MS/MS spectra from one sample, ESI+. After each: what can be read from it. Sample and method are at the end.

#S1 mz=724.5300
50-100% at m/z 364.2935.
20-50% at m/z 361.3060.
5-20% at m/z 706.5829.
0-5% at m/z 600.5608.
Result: Composition C41H75NO7P+; not identified further. This scan alone may not settle the call. Some main peaks are unassigned, so the spectrum may be mixed. Retention time: 3364 s.

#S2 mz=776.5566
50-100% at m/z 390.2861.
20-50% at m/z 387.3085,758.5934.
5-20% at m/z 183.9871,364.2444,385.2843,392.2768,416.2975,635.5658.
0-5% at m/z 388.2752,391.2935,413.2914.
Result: Tentative composition C45H79NO7P+. This scan alone may not settle the call. Retention time: 3372 s.

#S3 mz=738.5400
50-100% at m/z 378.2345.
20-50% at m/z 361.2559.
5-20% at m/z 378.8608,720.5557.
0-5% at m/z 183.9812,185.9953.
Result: C42H77NO7P+; most likely C42H76NO7P as [M+H]+. No structure assigned. Class: Glycerophospholipids. This scan alone may not settle the call. Retention time: 3373 s.

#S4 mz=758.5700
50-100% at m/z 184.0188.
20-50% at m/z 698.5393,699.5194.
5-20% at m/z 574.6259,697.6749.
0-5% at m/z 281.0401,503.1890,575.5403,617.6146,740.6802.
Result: Tentative composition C42H81NO8P+. This scan alone may not settle the call. Some main peaks are unassigned, so the spectrum may be mixed. Retention time: 3383 s.

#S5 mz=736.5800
50-100% at m/z 184.0734 [C5H15NO4P+].
20-50% at m/z 185.0771.
5-20% at m/z 186.0778.
0-5% at m/z 736.5759.
Result: Tentatively the lipid PC O-32:0;O (C40H82NO8P, [M+H]+). Retention time: 3369 s.

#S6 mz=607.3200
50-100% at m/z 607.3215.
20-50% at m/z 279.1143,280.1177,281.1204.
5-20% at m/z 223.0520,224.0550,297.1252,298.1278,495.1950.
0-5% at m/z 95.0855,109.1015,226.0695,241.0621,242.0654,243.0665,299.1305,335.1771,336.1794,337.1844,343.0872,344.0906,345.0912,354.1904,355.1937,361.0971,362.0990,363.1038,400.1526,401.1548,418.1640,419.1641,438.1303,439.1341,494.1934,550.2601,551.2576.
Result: Tentative composition C33H51O6P2+. What was isolated is the M+2 isotope of that ion. Retention time: 3368 s.

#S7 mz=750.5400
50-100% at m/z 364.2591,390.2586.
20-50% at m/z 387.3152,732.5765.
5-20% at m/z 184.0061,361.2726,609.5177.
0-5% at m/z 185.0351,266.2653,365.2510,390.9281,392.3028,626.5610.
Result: Tentative composition C43H77NO7P+. This scan alone may not settle the call. Retention time: 3382 s.

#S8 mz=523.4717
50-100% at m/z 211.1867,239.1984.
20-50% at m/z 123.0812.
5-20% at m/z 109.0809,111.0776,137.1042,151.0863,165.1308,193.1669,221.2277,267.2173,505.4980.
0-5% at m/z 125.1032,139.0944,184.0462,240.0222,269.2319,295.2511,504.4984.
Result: Composition C33H63O4+; not identified further. This scan alone may not settle the call. Retention time: 3422 s.

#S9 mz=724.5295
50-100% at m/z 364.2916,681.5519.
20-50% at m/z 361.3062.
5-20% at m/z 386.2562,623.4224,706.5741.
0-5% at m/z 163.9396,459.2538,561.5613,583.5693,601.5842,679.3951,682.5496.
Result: Tentative composition C41H75NO7P+. This scan alone may not settle the call. Retention time: 3426 s.

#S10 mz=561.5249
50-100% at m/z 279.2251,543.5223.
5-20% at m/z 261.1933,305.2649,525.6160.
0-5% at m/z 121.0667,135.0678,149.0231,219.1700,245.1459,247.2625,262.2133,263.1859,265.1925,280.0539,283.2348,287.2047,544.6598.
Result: Tentative composition C37H69O3+. This scan alone may not settle the call. Some main peaks are unassigned, so the spectrum may be mixed. Retention time: 3426 s.

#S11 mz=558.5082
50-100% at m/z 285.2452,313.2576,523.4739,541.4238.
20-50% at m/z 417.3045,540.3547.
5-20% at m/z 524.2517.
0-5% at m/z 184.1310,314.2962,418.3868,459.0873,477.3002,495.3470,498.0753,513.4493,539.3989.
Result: Tentative composition C33H68NO5+. Some main peaks are unassigned, so the spectrum may be mixed. Retention time: 3419 s.

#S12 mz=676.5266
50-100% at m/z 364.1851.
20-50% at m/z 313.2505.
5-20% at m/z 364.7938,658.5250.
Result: Composition C37H75NO7P+; not identified further. This scan alone may not settle the call. Retention time: 3401 s.

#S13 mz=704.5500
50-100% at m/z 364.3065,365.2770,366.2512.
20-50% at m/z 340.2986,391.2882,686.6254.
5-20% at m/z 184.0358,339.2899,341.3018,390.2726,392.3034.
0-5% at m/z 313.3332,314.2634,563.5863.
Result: Tentative composition C39H77NO7P+. What was isolated is the M+2 isotope of that ion. Retention time: 3417 s.

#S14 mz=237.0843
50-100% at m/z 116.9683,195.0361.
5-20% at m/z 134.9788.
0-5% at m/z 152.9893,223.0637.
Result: Reads as calcium adduct ion (CaC8H21O3S+). Retention time: 3393 s.

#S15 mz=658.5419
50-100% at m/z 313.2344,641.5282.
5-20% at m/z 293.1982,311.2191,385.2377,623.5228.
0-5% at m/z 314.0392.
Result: Composition C41H72NO5+; not identified further. This scan alone may not settle the call. Retention time: 3425 s.

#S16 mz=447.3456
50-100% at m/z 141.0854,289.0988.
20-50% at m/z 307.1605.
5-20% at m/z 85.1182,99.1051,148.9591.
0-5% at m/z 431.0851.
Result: Tentative composition C28H47O4+. This scan alone may not settle the call. Some main peaks are unassigned, so the spectrum may be mixed. Retention time: 3411 s.

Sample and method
Organism: Mus musculus
Instrument: LTQ Orbitrap Velos
This injection: treatment: mock infection (PBS); material: lung; method: lipidomics LC-MS/MS positive mode, LTQ Orbitrap Velos; time: 4 days
Study: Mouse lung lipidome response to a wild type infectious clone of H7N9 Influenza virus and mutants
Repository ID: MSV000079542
